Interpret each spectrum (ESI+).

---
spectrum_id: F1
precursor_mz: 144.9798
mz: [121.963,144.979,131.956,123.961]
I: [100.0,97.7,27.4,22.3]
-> Likely inorganic or metal-containing ion. This scan alone may not settle the call. Estimated probability 0.71. Elutes at 14.1 min.

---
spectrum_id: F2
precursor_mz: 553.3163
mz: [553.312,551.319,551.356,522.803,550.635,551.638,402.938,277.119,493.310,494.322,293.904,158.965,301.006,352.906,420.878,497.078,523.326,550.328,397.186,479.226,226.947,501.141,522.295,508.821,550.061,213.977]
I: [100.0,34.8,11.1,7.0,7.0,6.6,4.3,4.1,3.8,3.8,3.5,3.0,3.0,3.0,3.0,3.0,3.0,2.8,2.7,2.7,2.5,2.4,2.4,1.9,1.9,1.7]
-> Ion formula probably C28H50KO8+. This ion alone may not settle the call. Elutes at 14.1 min.

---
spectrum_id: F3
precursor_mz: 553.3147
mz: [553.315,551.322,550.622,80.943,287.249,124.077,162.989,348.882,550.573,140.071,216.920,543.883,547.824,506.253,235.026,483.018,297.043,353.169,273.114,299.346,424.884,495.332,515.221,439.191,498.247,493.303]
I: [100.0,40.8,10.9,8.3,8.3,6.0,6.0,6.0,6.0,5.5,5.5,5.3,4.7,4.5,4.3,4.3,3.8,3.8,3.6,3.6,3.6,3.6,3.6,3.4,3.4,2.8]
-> Ion formula probably C28H50KO8+. This ion alone may not settle the call. Elutes at 14.0 min.

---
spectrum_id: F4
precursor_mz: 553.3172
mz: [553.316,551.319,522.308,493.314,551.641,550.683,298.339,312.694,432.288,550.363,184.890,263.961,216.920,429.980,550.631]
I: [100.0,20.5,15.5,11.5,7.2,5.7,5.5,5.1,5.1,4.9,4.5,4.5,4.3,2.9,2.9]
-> Ion formula probably C28H50KO8+. This ion alone may not settle the call. Elutes at 13.9 min.

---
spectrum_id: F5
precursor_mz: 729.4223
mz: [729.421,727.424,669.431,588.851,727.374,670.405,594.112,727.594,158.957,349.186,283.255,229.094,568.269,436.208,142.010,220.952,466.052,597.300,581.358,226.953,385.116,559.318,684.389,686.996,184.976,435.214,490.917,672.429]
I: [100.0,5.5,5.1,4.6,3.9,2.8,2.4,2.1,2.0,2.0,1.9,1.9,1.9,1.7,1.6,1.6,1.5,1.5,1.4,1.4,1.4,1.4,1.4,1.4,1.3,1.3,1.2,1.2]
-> The ion is C36H66KO12+. This ion alone may not settle the call. Elutes at 14.1 min.

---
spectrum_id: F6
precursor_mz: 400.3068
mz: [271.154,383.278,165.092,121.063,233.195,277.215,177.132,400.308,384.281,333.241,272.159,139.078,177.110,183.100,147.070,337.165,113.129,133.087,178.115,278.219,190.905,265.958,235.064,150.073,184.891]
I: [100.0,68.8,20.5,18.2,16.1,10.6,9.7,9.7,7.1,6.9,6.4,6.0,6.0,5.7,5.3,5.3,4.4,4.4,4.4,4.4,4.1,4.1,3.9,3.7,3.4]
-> [M+NH4]+ of C22H38O5; best candidate, uncertain: Triton X-45(n=4), CC(C)(C)CC(C)(C)c1ccc(OCCOCCOCCOCCO)cc1. Estimated probability 0.66. Elutes at 14.0 min.
Ranked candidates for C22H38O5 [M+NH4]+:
Triton X-45(n=4), CC(C)(C)CC(C)(C)c1ccc(OCCOCCOCCOCCO)cc1: 0.66
CCCCCC(C)(C)c1ccc(OCCOCCOCCOCCO)cc1: 0.03
not listed: 0.31
Annotated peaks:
183.100 C10H15O3+
271.154 C14H23O5+
333.241 C21H33O3+
383.278 C22H39O5+
400.308 precursor

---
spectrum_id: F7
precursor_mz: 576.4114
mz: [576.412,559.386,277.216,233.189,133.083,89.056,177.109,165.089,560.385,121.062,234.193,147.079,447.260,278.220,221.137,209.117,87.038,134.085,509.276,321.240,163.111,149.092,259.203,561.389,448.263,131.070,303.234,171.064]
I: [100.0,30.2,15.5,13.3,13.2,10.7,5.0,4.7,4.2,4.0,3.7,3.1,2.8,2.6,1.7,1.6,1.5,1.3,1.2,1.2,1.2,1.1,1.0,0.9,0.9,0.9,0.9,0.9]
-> [M+NH4]+ of C30H54O9, probably Anapoe-X-114, CC(C)(C)CC(C)(C)c1ccc(OCCOCCOCCOCCOCCOCCOCCOCCO)cc1. Estimated probability 0.74. Elutes at 13.9 min.
Ranked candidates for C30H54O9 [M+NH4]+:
Anapoe-X-114, CC(C)(C)CC(C)(C)c1ccc(OCCOCCOCCOCCOCCOCCOCCOCCO)cc1: 0.74
CCCCCCCCc1ccc(OCCOCCOCCOCCOCCOCCOCCOCCO)cc1: 0.04
not listed: 0.22
Annotated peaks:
147.079 C10H11O+
209.117 C12H17O3+
221.137 C10H21O5+ from *CCOCCOCCOCCOCCO
277.216 C18H29O2+ from *CCOCCOc1ccc(C(C)(C)CC(C)(C)C)cc1
447.260 C22H39O9+ from *c1ccc(OCCOCCOCCOCCOCCOCCOCCOCCO)cc1
559.386 C30H55O9+
576.412 precursor

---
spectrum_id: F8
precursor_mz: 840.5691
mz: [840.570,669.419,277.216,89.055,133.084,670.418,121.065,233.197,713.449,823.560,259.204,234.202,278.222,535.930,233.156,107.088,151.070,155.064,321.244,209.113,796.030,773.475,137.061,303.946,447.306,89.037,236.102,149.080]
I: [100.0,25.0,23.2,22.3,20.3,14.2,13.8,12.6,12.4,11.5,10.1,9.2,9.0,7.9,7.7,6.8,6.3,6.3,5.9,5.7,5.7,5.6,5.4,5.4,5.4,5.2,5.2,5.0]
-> The ion is C42H82NO15+. This scan alone may not settle the call. Elutes at 13.9 min.

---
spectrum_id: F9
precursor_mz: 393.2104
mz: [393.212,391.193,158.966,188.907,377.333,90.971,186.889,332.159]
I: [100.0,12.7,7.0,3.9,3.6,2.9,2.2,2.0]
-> Ion formula probably C16H34NaO9+. This ion alone may not settle the call. Elutes at 13.9 min.

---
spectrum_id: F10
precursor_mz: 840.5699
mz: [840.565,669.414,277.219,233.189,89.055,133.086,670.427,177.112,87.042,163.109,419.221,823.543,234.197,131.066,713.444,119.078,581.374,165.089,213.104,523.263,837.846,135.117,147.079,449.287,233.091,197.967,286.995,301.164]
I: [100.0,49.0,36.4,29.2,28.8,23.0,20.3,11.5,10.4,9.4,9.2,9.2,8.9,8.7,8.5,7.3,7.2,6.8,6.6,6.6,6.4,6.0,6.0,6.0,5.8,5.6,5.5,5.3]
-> The ion is C42H82NO15+. This scan alone may not settle the call. Elutes at 13.9 min.

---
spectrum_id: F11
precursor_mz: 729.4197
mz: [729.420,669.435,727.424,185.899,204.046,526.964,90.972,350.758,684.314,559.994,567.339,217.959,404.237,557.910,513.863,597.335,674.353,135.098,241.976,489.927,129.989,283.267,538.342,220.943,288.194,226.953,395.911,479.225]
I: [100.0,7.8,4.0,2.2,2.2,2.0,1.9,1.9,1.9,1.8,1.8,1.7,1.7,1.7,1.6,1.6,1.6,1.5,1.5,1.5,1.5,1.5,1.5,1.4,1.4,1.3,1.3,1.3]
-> The ion is C36H66KO12+. This ion alone may not settle the call. Elutes at 14.1 min.

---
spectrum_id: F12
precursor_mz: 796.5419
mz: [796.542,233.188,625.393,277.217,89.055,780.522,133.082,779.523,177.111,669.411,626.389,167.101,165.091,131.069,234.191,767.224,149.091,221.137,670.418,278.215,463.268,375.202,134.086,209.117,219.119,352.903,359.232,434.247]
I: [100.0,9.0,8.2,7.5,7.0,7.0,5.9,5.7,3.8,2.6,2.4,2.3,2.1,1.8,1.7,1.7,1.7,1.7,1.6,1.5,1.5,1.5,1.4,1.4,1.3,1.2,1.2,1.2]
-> Ion formula probably C40H78NO14+. This scan alone may not settle the call. Elutes at 13.9 min.

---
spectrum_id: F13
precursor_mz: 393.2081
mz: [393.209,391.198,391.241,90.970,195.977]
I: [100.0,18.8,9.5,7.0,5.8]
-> Ion formula probably C16H34NaO9+. This ion alone may not settle the call. Elutes at 14.1 min.

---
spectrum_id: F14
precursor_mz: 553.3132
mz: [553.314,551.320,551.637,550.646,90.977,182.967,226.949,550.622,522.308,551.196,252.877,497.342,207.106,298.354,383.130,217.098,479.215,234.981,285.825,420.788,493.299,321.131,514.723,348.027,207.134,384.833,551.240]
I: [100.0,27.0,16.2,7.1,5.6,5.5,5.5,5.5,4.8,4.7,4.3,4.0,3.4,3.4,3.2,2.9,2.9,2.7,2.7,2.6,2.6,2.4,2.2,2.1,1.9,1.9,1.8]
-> Ion formula probably C28H50KO8+. This ion alone may not settle the call. Elutes at 13.9 min.

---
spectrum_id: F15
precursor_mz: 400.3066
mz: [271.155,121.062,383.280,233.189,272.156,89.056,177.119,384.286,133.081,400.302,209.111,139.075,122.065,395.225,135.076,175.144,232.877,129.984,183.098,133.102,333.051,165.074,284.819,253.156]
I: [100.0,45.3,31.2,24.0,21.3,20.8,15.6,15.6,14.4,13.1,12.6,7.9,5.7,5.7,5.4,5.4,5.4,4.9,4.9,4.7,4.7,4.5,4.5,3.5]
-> The ion is C22H42NO5+. This scan alone may not settle the call. Elutes at 14.0 min.

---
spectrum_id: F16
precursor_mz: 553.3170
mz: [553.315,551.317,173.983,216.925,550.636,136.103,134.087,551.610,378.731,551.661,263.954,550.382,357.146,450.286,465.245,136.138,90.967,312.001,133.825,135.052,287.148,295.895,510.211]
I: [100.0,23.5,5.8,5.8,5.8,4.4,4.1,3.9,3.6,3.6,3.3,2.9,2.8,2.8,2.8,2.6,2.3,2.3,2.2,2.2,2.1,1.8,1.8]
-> Ion formula probably C28H50KO8+. This ion alone may not settle the call. Elutes at 13.9 min.

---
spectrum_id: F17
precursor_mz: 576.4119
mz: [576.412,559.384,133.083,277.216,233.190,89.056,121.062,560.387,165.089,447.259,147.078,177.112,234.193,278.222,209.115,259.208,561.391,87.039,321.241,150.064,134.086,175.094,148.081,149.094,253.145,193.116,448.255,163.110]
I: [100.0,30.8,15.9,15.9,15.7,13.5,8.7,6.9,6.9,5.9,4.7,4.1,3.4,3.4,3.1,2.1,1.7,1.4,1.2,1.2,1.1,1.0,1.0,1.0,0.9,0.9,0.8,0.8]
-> [M+NH4]+ of C30H54O9, probably Anapoe-X-114, CC(C)(C)CC(C)(C)c1ccc(OCCOCCOCCOCCOCCOCCOCCOCCO)cc1. Estimated probability 0.74. Elutes at 13.9 min.
Ranked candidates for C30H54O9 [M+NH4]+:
Anapoe-X-114, CC(C)(C)CC(C)(C)c1ccc(OCCOCCOCCOCCOCCOCCOCCOCCO)cc1: 0.74
CCCCCCCCc1ccc(OCCOCCOCCOCCOCCOCCOCCOCCO)cc1: 0.04
not listed: 0.22
Annotated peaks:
177.112 C8H17O4+ from *CCOCCOCCOCCO
209.115 C12H17O3+
277.216 C18H29O2+ from *CCOCCOc1ccc(C(C)(C)CC(C)(C)C)cc1
447.259 C22H39O9+ from *c1ccc(OCCOCCOCCOCCOCCOCCOCCOCCO)cc1
559.384 C30H55O9+
576.412 precursor

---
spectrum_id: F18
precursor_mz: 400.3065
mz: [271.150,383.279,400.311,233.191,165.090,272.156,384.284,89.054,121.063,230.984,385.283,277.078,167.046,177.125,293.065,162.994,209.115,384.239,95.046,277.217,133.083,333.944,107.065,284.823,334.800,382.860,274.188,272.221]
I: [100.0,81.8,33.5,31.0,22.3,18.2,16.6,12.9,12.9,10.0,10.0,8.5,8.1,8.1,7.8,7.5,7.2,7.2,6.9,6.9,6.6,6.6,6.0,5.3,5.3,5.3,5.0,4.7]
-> The ion is C22H42NO5+. This scan alone may not settle the call. Estimated probability 0.96. Elutes at 14.0 min.
Annotated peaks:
209.115 C12H17O3+
271.150 C14H23O5+
272.221 C15H30NO3+
383.279 C22H39O5+

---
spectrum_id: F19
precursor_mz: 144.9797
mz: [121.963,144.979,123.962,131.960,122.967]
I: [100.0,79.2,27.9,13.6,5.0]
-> Likely inorganic or metal-containing ion. This scan alone may not settle the call. Estimated probability 0.66. Elutes at 14.1 min.

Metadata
Source: Citrus sinensis
Acquired on: maXis 4G
Sample: material: leaf; extract: ethanol (100%)
Study: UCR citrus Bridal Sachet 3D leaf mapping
